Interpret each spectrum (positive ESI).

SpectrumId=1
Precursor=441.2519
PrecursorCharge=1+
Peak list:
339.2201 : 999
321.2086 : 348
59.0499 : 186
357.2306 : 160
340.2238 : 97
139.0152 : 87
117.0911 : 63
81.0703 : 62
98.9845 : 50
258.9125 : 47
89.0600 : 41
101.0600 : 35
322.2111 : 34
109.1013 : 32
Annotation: Low-mass fragments fit 117.0911 C6H13O2+, 81.0703 C6H9+, 59.0499 C3H7O+. Eluted at 1806 s.

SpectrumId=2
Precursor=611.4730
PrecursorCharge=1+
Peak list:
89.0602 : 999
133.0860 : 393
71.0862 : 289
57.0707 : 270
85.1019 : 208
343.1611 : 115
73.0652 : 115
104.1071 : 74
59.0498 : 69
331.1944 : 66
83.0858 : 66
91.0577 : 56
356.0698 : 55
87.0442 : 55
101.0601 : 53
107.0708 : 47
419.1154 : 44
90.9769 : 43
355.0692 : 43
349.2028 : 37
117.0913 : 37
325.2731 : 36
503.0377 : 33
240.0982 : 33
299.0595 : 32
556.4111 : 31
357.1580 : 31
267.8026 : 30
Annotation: Tentatively CCCCCCCCCCCCCCOCCOCCOCCOCCOCCOCCOCCOCCOCCO or a related isomer (C32H66O10, [M+H]+). Likely class: Organooxygen compounds. Estimated probability 0.53. Eluted at 1826 s.
Candidates for C32H66O10 [M+H]+, with the chance of each: CCCCCCCCCCCCCCOCCOCCOCCOCCOCCOCCOCCOCCOCCO 53%; something else 47%
Assigned peaks: m/z 343.1611 C13H27O10+; m/z 133.0860 C6H13O3+; m/z 107.0708 C4H11O3+; m/z 101.0601 C5H9O2+; m/z 89.0602 C4H9O2+; m/z 87.0442 C4H7O2+; m/z 85.1019 C6H13+; m/z 83.0858 C6H11+; m/z 73.0652 C4H9O+; m/z 71.0862 C5H11+; m/z 59.0498 C3H7O+; m/z 57.0707 C4H9+

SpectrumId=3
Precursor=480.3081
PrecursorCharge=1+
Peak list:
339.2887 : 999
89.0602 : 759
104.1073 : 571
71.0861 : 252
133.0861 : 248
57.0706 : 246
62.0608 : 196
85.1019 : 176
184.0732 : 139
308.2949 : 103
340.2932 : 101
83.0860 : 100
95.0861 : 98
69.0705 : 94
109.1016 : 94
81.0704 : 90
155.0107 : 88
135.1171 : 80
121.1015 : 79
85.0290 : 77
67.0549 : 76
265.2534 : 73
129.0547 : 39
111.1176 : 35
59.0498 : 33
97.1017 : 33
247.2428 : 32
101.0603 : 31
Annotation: The ion is C23H47NO7P+. Likely class: Glycerophospholipids. Estimated probability 1.00. Eluted at 1806 s.
Assigned peaks: m/z 308.2949 C20H38NO+; m/z 265.2534 C18H33O+; m/z 184.0732 C5H15NO4P+; m/z 155.0107 C3H8O5P+; m/z 135.1171 C10H15+; m/z 133.0861 C6H13O3+; m/z 121.1015 C9H13+; m/z 109.1016 C8H13+; m/z 104.1073 C5H14NO+; m/z 95.0861 C7H11+; m/z 89.0602 C4H9O2+; m/z 85.1019 C6H13+; m/z 85.0290 C4H5O2+; m/z 83.0860 C6H11+; m/z 81.0704 C6H9+; m/z 71.0861 C5H11+; m/z 69.0705 C5H9+; m/z 67.0549 C5H7+; m/z 62.0608 C2H8NO+; m/z 57.0706 C4H9+

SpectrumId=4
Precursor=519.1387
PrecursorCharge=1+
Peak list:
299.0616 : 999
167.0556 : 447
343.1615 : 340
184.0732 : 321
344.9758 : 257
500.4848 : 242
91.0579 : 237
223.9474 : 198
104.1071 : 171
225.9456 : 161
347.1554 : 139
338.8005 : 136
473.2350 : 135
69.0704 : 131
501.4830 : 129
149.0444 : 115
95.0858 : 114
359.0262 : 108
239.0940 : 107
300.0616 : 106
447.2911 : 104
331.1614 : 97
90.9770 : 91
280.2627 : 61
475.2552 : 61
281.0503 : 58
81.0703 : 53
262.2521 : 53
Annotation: Likely siloxane background ion. Estimated probability 0.95. Eluted at 1849 s.

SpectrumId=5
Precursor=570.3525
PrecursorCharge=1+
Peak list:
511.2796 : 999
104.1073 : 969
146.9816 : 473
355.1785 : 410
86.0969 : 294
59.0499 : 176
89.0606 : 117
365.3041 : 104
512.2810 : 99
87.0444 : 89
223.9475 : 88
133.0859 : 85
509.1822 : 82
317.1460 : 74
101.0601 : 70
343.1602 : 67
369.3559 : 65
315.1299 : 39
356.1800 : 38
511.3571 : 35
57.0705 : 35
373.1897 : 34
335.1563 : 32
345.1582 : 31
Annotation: Tentatively the lipid LPC 20:2 (C28H54NO7P, [M+Na]+). Estimated probability 0.52. Eluted at 1802 s.
Assigned peaks: m/z 511.2796 C25H45NaO7P+ (C3H9N lost); m/z 365.3041 C21H42NaO3+; m/z 146.9816 C2H5NaO4P+; m/z 104.1073 C5H14NO+; m/z 101.0601 C5H9O2+; m/z 87.0444 C4H7O2+; m/z 86.0969 C5H12N+; m/z 59.0499 C3H7O+

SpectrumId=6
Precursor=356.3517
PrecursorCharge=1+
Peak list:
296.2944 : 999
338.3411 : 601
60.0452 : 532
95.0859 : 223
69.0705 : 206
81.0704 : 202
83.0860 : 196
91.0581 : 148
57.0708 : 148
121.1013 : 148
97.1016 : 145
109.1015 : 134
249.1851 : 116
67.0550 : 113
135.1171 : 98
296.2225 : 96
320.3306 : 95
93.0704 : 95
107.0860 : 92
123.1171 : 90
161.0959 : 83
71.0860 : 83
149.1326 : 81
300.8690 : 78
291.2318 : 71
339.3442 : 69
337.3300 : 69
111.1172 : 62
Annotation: C22H46NO2+; most likely C22H45NO2 as [M+H]+. No structure assigned. Estimated probability 0.96. Eluted at 1824 s.
Assigned peaks: m/z 149.1326 C11H17+; m/z 135.1171 C10H15+; m/z 123.1171 C9H15+; m/z 121.1013 C9H13+; m/z 111.1172 C8H15+; m/z 109.1015 C8H13+; m/z 107.0860 C8H11+; m/z 97.1016 C7H13+; m/z 95.0859 C7H11+; m/z 93.0704 C7H9+; m/z 83.0860 C6H11+; m/z 81.0704 C6H9+; m/z 71.0860 C5H11+; m/z 69.0705 C5H9+; m/z 67.0550 C5H7+; m/z 60.0452 C2H6NO+; m/z 57.0708 C4H9+

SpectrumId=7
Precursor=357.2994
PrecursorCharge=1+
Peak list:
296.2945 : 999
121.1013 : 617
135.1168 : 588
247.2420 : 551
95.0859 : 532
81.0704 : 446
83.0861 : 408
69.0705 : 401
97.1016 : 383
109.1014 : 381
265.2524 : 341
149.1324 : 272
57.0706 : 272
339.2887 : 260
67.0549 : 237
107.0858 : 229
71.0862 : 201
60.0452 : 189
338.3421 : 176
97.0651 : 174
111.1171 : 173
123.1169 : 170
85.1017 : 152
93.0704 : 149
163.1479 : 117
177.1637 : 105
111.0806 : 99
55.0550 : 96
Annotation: The ion is C21H41O4+. Likely class: Glycerolipids. Estimated probability 1.00. Eluted at 1812 s.
Assigned peaks: m/z 265.2524 C18H33O+ (C3H8O3 lost); m/z 247.2420 C18H31+; m/z 177.1637 C13H21+; m/z 163.1479 C12H19+; m/z 149.1324 C11H17+; m/z 135.1168 C10H15+; m/z 123.1169 C9H15+; m/z 121.1013 C9H13+; m/z 111.1171 C8H15+; m/z 111.0806 C7H11O+; m/z 109.1014 C8H13+; m/z 107.0858 C8H11+; m/z 97.1016 C7H13+; m/z 97.0651 C6H9O+; m/z 95.0859 C7H11+; m/z 93.0704 C7H9+; m/z 85.1017 C6H13+; m/z 83.0861 C6H11+; m/z 81.0704 C6H9+; m/z 71.0862 C5H11+; m/z 69.0705 C5H9+; m/z 67.0549 C5H7+; m/z 57.0706 C4H9+; m/z 55.0550 C4H7+

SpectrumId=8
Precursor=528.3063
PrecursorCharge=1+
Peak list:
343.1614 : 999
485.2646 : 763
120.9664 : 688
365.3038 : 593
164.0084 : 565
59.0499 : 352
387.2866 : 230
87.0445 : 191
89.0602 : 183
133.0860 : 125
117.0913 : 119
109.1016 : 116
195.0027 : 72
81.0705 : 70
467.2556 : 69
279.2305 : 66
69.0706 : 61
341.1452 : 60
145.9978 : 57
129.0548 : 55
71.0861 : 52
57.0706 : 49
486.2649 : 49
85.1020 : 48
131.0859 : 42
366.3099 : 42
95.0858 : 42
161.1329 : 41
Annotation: The ion is C25H48NNaO7P+. Likely class: Glycerophospholipids. Estimated probability 0.97. Eluted at 1833 s.
Assigned peaks: m/z 485.2646 C23H43NaO7P+ (C2H5N lost); m/z 467.2556 C23H41NaO6P+ (C2H7NO lost); m/z 365.3038 C21H42NaO3+; m/z 279.2305 C16H32NaO2+; m/z 195.0027 C3H9NaO6P+; m/z 164.0084 C2H8NNaO4P+; m/z 161.1329 C12H17+; m/z 145.9978 C2H6NNaO3P+; m/z 131.0859 C10H11+; m/z 129.0548 C6H9O3+; m/z 117.0913 C6H13O2+; m/z 109.1016 C8H13+; m/z 95.0858 C7H11+; m/z 87.0445 C4H7O2+; m/z 85.1020 C6H13+; m/z 81.0705 C6H9+; m/z 71.0861 C5H11+; m/z 69.0706 C5H9+; m/z 59.0499 C3H7O+; m/z 57.0706 C4H9+

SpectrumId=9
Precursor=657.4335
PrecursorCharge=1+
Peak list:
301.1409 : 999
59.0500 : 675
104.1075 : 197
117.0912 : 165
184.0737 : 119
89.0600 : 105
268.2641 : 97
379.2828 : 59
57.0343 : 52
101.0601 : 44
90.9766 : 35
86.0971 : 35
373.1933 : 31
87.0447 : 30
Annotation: Low-mass fragments fit 117.0912 C6H13O2+, 104.1075 C5H14NO+, 89.0600 C4H9O2+. Commonly read as 104.1075 (choline), though other structures fit. Eluted at 1804 s.

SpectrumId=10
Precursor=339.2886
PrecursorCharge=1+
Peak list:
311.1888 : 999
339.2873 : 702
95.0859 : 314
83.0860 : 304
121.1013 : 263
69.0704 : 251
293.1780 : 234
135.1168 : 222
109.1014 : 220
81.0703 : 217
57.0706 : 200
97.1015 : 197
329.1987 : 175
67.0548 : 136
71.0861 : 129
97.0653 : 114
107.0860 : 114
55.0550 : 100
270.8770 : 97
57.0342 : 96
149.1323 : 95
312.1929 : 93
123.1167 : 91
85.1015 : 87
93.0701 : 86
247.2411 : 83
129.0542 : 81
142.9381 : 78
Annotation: Low-mass fragments fit 135.1168 C10H15+, 123.1167 C9H15+, 121.1013 C9H13+, 109.1014 C8H13+, 107.0860 C8H11+, 97.1015 C7H13+, 97.0653 C6H9O+, 95.0859 C7H11+, 93.0701 C7H9+, 85.1015 C6H13+, 83.0860 C6H11+, 81.0703 C6H9+, 71.0861 C5H11+, 69.0704 C5H9+, 67.0548 C5H7+, 57.0706 C4H9+, 57.0342 C3H5O+. Eluted at 1815 s.

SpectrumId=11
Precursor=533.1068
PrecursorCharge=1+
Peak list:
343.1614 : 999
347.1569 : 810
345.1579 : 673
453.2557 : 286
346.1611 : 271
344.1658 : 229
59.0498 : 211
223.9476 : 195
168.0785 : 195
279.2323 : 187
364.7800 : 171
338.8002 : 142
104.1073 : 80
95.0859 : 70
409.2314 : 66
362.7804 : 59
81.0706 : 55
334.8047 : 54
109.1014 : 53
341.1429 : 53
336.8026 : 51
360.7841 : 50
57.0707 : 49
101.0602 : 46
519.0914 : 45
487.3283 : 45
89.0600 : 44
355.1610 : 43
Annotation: Low-mass fragments fit 109.1014 C8H13+, 104.1073 C5H14NO+, 95.0859 C7H11+, 81.0706 C6H9+, 59.0498 C3H7O+. Eluted at 1829 s.

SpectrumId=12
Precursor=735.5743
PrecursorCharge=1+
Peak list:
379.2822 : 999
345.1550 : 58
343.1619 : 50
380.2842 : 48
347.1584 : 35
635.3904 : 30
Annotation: Probably MG 18:1, C21H40O4, as [2M+Na]+. This ion alone may not settle the call. Estimated probability 0.89. Eluted at 1800 s.
Assigned peaks: m/z 379.2822 C21H40NaO4+

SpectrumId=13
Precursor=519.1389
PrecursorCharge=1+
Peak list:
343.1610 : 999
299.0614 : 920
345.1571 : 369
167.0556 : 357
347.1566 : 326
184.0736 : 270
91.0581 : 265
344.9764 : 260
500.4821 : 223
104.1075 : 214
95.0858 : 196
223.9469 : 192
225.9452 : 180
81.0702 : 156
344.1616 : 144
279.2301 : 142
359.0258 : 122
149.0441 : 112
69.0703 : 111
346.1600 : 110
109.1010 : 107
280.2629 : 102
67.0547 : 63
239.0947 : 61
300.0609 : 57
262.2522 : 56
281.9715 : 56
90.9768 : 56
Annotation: Likely metal adduct ion. Estimated probability 0.80. Eluted at 1820 s.

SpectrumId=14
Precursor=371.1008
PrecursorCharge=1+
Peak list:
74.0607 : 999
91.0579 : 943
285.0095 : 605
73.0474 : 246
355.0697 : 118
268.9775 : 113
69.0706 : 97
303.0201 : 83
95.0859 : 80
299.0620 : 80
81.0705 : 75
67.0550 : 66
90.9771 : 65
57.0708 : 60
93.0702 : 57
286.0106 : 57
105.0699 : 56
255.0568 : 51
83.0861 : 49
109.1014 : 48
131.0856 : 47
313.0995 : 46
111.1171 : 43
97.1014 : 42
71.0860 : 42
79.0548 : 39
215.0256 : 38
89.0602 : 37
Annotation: Likely metal adduct ion. Estimated probability 0.95. Eluted at 1841 s.

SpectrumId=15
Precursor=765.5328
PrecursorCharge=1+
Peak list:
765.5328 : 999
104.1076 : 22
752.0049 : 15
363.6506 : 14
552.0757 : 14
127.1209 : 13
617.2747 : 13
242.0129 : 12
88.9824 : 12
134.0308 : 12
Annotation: The ion is C38H78NaO13+. This ion alone may not settle the call. Eluted at 1847 s.

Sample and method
Species: Bathymodiolus azoricus
MS platform: Q Exactive
Study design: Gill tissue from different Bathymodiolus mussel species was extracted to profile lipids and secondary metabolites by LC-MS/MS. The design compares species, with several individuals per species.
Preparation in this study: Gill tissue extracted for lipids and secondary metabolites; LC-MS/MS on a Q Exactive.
Material: gill tissue
Data set: Bathymodiolus comp
Tags: metabolomics
